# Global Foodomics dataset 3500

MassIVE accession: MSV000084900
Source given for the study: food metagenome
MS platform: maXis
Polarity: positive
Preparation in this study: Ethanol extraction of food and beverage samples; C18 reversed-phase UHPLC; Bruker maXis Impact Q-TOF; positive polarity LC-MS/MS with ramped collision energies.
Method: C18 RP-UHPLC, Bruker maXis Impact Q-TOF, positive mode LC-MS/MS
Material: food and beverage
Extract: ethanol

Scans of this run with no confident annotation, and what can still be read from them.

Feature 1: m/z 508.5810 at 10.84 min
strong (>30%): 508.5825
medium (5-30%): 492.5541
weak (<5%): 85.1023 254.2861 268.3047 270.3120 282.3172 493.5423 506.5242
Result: Composition C35H74N+; not identified further. This scan alone may not settle the call.

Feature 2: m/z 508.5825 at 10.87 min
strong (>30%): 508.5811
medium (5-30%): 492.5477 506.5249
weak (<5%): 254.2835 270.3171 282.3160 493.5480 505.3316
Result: Composition C35H74N+; not identified further. This scan alone may not settle the call.

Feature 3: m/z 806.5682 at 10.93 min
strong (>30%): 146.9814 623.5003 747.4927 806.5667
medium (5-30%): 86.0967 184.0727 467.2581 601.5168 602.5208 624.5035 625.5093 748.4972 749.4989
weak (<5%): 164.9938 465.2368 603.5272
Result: Fragment formulas: 747.4927 C41H73NaO8P+, 465.2368 C23H39NaO6P+, 146.9814 C2H5NaO4P+, 86.0967 C5H12N+. Ion formula probably C44H82NNaO8P+. Likely class: Glycerophospholipids. (p = 0.74)
